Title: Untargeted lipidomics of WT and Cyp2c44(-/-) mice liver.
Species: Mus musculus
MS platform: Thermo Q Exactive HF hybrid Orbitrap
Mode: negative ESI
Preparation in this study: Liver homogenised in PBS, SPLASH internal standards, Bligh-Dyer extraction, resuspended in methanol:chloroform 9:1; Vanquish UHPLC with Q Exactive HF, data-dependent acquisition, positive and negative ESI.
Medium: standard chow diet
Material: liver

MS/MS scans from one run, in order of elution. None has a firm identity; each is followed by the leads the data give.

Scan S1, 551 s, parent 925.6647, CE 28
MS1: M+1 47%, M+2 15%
68.9949 (34) "CH2NaO2-"
78.9586 (12) "O3P-"
96.9698 (3)
112.9860 (100) "C2H2NaO4-"
125.0008 (6)
168.0436 (2)
217.2338 (2)
514.3680 (4)
726.5840 (5)
752.5972 (6)
797.6544 (5)
811.6717 (3)
925.6652 (16) "C49H95N2NaO10P- (precursor)"
Annotation: Best ion formula, uncertain: C49H95N2NaO10P-. Another ion of the same compound would help confirm this. Confidence 0.79.

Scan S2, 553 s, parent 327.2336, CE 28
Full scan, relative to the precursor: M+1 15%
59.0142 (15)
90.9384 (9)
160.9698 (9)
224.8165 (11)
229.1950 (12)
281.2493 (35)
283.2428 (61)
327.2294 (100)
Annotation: Losses from the precursor: CO2 to 283.2428. Fragments with one fitting formula: 59.0142 C2H3O2-. No confident formula. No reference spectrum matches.

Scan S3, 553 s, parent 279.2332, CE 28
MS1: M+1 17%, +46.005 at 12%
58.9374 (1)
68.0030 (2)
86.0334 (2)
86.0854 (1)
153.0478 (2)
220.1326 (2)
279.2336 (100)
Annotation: Best ion formula, uncertain: C18H31O2-. May be an in-source fragment.

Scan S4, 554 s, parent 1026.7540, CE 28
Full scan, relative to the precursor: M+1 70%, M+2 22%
78.9587 (12) "O3P-"
96.9700 (2)
114.0835 (3)
114.0933 (1)
152.9960 (6) "C3H6O5P-"
177.1655 (1)
229.1965 (3) "C17H25-"
255.2333 (41) "C16H31O2-"
256.2365 (2)
279.2346 (1)
281.2493 (15) "C18H33O2-"
282.2524 (1)
283.2397 (14)
284.2465 (1)
300.9508 (2)
303.2335 (2) "C20H31O2-"
327.2338 (24) "C22H31O2-"
328.2372 (1)
404.2579 (3) "C20H39NO5P-"
460.2834 (2)
716.5249 (3)
1026.7546 (100) "C61H105NO9P- (precursor)"
Annotation: C61H105NO9P-; most likely C61H106NO9P as [M-H]-. No structure assigned. Likely class: Glycerophospholipids. Confidence 0.84.
Chance of each structure for C61H106NO9P [M-H]-: CCC=CCC=CCC=CCC=CCC=CCC=CCCC(=O)OC(COC(=O)CCCCCCCCCCCCCCC)COP(=O)(O)OCCNC(=O)CCCCCCCCCC=CCCCCCC, p=0.30 | CCC=CCC=CCC=CCC=CCC=CCC=CCCC(=O)OCC(COP(=O)(O)OCCNC(=O)CCCCCCCCCC=CCCCCCC)OC(=O)CCCCCCCCCCCCCCC, p=0.08 | CCC=CCC=CCC=CCC=CCC=CCC=CCCC(=O)OCC(COP(=O)(O)OCCNC(=O)CCCCCCCCCCCCCCC)OC(=O)CCCCCCCC=CCCCCCCCC, p=0.06 | CCC=CCC=CCC=CCC=CCC=CCC=CCCC(=O)OC(COC(=O)CCCCCCCC=CCCCCCCCC)COP(=O)(O)OCCNC(=O)CCCCCCCCCCCCCCC, p=0.06 | other, p=0.50

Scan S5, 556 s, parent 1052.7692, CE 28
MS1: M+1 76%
78.9587 (10) "O3P-"
96.9697 (1)
116.9739 (3)
116.9841 (1)
152.9961 (5) "C3H6O5P-"
177.1645 (1)
213.8710 (2)
229.1964 (3) "C17H25-"
255.2335 (2)
279.2335 (4) "C18H31O2-"
281.2491 (7) "C18H33O2-"
283.2369 (3)
283.2682 (40)
284.2719 (3)
300.9604 (1)
303.2335 (1)
327.2337 (22) "C22H31O2-"
402.2406 (3) "C20H37NO5P-"
458.2674 (2) "C23H41NO6P-"
724.5331 (1)
742.5369 (2)
1052.7705 (100) "C63H107NO9P- (precursor)"
Annotation: Best ion formula, uncertain: C63H107NO9P-. Confidence 0.55.
Chance of each structure for C63H108NO9P [M-H]-: CCC=CCC=CCC=CCC=CCC=CCC=CCCC(=O)OC(COC(=O)CCCCCCCCCCCCCCCCC)COP(=O)(O)OCCNC(=O)CCCCCCCC=CCC=CCCCCC, p=0.30 | CCC=CCC=CCC=CCC=CCC=CCC=CCCC(=O)OCC(COP(=O)(O)OCCNC(=O)CCCCCCCC=CCC=CCCCCC)OC(=O)CCCCCCCCCCCCCCCCC, p=0.16 | other, p=0.54

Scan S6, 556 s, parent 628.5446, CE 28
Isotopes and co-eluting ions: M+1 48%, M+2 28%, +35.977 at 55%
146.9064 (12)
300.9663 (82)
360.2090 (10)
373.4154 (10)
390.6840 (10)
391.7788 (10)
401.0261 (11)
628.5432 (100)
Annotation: Likely inorganic or metal-containing ion. Confidence 0.65.

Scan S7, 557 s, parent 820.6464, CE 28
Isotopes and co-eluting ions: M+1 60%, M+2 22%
78.9588 (4) "O3P-"
168.0432 (3)
255.2331 (100) "C16H31O2-"
256.2362 (5)
283.2643 (21) "C18H35O2-"
300.9518 (2)
311.2963 (9) "C20H39O2-"
504.3820 (3)
522.3939 (6) "C27H57NO6P-"
760.6232 (50) "C43H87NO7P- (C2H4O2 lost)"
761.6247 (8)
771.6342 (3)
820.6404 (11) "C45H91NO9P- (precursor)"
Annotation: A weak lead: PC O-36:0, C44H90NO7P, [M+HCOO]-. Confidence 0.62.

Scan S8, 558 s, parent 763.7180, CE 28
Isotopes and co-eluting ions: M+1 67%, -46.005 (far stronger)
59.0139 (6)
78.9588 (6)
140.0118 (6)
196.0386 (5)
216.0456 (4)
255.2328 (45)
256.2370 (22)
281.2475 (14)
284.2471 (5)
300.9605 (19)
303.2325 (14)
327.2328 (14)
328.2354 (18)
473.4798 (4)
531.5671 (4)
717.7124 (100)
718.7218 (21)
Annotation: Losses from the precursor: CH2O2 to 717.7124. Fragments with one fitting formula: 59.0139 C2H3O2-. No confident formula. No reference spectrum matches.

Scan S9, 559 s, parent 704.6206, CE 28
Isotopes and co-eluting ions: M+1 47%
82.9977 (3)
136.1797 (3)
235.2083 (7)
235.7342 (3)
255.2348 (5)
263.2400 (5)
295.3459 (3)
300.9398 (6)
300.9802 (7)
361.3496 (6) "C25H45O-"
378.3749 (6) "C25H48NO-"
379.3557 (4)
402.3762 (15) "C27H48NO-"
404.3924 (24)
658.6146 (100) "C43H80NO3- (CH2O2 lost)"
659.6177 (18)
Annotation: Best ion formula, uncertain: C44H82NO5-. This scan alone may not settle the call. Confidence 0.85.

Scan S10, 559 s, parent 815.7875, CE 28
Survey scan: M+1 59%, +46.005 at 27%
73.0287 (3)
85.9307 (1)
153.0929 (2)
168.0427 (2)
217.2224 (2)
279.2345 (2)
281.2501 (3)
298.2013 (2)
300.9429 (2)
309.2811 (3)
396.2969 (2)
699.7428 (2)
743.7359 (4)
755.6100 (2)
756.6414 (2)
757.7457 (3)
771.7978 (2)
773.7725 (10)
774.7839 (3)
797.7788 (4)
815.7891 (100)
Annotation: Best ion formula, uncertain: C54H103O4-. This scan alone may not settle the call.

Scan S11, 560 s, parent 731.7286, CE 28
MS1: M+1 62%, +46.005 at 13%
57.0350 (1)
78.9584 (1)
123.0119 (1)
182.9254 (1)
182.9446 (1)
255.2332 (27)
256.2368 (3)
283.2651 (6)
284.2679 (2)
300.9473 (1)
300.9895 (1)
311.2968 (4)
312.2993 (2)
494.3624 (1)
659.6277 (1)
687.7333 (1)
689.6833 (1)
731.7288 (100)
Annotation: Tentative formulas, best first: C49H95O3- (score 0.88, explains 49%). The first would be C49H96O3 as [M-H]-. If C49H95O3-: peaks explained: 689.6833 C46H89O3-, 311.2968 C20H39O2-, 283.2651 C18H35O2-, 255.2332 C16H31O2-. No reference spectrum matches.

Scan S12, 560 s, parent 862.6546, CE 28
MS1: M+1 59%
61.9883 (7)
78.9587 (65) "O3P-"
80.9631 (5)
168.0433 (53) "C4H11NO4P-"
169.0471 (10)
170.0474 (8)
255.2332 (38) "C16H31O2-"
283.2648 (23) "C18H35O2-"
300.9766 (3)
311.2964 (38) "C20H39O2-"
312.3017 (3)
339.3273 (27) "C22H43O2-"
340.3316 (2)
800.6777 (9)
801.6763 (43)
802.6713 (100)
803.6505 (9)
862.6653 (14) "C47H93NO10P- (precursor)"
Annotation: A weak lead: PC 38:0, C46H92NO8P, [M+HCOO]-. Confidence 0.66.

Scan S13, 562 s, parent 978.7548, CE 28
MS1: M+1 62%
78.9587 (8) "O3P-"
152.9958 (3)
255.2333 (32) "C16H31O2-"
279.2334 (100) "C18H31O2-"
280.2372 (5)
281.2492 (27) "C18H33O2-"
283.2642 (5) "C18H35O2-"
300.9686 (5)
305.2501 (3)
978.7531 (98) "C57H105NO9P- (precursor)"
Annotation: C57H105NO9P-; most likely C57H106NO9P as [M-H]-. No structure assigned. Likely class: Glycerophospholipids. Confidence 0.97.
Chance of each structure for C57H106NO9P [M-H]-: CCCCCC=CCC=CCCCCCCCC(=O)OC(COC(=O)CCCCCCCCCCCCCCC)COP(=O)(O)OCCNC(=O)CCCCCCCCCC=CCCCCCC, p=0.19 | other, p=0.81

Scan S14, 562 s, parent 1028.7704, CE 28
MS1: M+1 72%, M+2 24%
78.9588 (11) "O3P-"
96.9700 (2) "H2O4P-"
152.9959 (6) "C3H6O5P-"
229.1960 (2) "C17H25-"
255.2336 (13) "C16H31O2-"
257.1836 (1)
259.2436 (2) "C19H31-"
279.2328 (6) "C18H31O2-"
281.2479 (1)
283.2677 (31)
284.2676 (2)
300.9400 (1)
300.9816 (2)
303.2335 (14) "C20H31O2-"
304.2364 (1)
327.2339 (15) "C22H31O2-"
328.2371 (1)
378.2427 (1) "C18H37NO5P-"
402.2440 (1)
434.2698 (1)
718.5399 (2)
1028.7683 (100) "C61H107NO9P- (precursor)"
Annotation: Best ion formula, uncertain: C61H107NO9P-. Likely class: Glycerophospholipids. Confidence 0.66.

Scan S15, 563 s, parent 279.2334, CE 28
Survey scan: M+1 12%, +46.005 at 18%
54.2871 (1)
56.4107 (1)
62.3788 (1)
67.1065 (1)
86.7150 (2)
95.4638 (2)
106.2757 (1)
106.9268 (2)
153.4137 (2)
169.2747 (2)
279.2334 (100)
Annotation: Best ion formula, uncertain: C18H31O2-. This scan alone may not settle the call.

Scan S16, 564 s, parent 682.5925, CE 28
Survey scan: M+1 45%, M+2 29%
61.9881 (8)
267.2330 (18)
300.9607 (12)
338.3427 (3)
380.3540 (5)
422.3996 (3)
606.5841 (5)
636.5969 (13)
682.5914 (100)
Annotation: Likely inorganic or metal-containing ion. Confidence 0.80.

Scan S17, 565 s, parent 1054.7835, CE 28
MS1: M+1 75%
78.9588 (10) "O3P-"
96.9695 (1)
117.9297 (1)
152.9961 (5) "C3H6O5P-"
177.1666 (1)
229.1957 (3) "C17H25-"
255.2341 (1)
263.7138 (1)
279.2336 (1)
281.2487 (7) "C18H33O2-"
283.2351 (2)
283.2684 (35)
284.2683 (2)
300.9746 (6)
305.2491 (2) "C20H33O2-"
327.2333 (20) "C22H31O2-"
386.2481 (1)
404.2582 (4) "C20H39NO5P-"
460.2829 (2) "C23H43NO6P-"
744.5577 (2)
875.5716 (1)
1054.7831 (100) "C63H109NO9P- (precursor)"
Annotation: Ion formula C63H109NO9P-; adduct and structure open. Likely class: Glycerophospholipids. Confidence 0.91.

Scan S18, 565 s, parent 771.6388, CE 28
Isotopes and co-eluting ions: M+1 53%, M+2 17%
78.9587 (85) "O3P-"
140.0122 (100) "C2H7NO4P-"
168.0434 (2)
771.6393 (82) "C44H88N2O6P- (precursor)"
Annotation: C44H88N2O6P-; most likely C44H89N2O6P as [M-H]-. No structure assigned. Likely class: Organic phosphoric acids and derivatives. Confidence 0.84.

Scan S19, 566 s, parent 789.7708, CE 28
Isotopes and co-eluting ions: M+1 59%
59.0139 (1) "C2H3O2-"
78.9588 (1)
87.8642 (1)
168.0143 (1)
281.2502 (1) "C18H33O2-"
283.2672 (4)
327.2350 (2)
727.7724 (3) "C51H99O- (CH2O3 lost)"
728.7704 (1)
771.7617 (10) "C52H99O3- (H2O lost)"
772.7659 (2)
789.7716 (100) "C52H101O4- (precursor)"
Annotation: C52H101O4-; most likely C52H102O4 as [M-H]-. No structure assigned. Likely class: Fatty Acyls. Confidence 0.83.
Chance of each structure for C52H102O4 [M-H]-: dopentacontanedioic acid, O=C(O)CCCCCCCCCCCCCCCCCCCCCCCCCCCCCCCCCCCCCCCCCCCCCCCCCCC(=O)O, p=0.13 | 2,2-bis(20-methylhenicosyl)octanedioic acid, CC(C)CCCCCCCCCCCCCCCCCCCC(CCCCCCCCCCCCCCCCCCCC(C)C)(CCCCCC(=O)O)C(=O)O, p=0.06 | other, p=0.81

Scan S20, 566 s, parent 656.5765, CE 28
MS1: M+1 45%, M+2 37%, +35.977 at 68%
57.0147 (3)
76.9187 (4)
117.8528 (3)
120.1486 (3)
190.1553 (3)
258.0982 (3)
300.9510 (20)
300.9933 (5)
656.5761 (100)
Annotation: Ion formula C40H79ClNO3-; adduct and structure open. Another ion of the same compound would help confirm this.

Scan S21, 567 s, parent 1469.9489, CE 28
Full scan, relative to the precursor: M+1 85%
152.9961 (56) "C3H6O5P-"
253.2176 (33) "C16H29O2-"
254.2211 (7)
277.2178 (4)
279.2333 (100) "C18H31O2-"
280.2367 (25)
300.9802 (2)
301.2181 (3)
327.2333 (3)
389.2110 (3)
415.2260 (8) "C21H36O6P-"
416.2282 (3)
433.2359 (4) "C21H38O7P-"
Annotation: A weak lead: CL 74:11, C83H140O17P2, [M-H]-. Confidence 0.56.

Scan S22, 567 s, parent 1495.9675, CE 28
152.9961 (43) "C3H6O5P-"
279.2333 (100) "C18H31O2-"
280.2366 (26)
327.2334 (3)
415.2261 (8) "C21H36O6P-"
416.2298 (3)
433.2362 (5) "C21H38O7P-"
695.4667 (3)
743.4673 (2)
Annotation: C85H141O17P2-; most likely C85H142O17P2 as [M-H]-. No structure assigned. Likely class: Glycerophospholipids. Confidence 0.74.
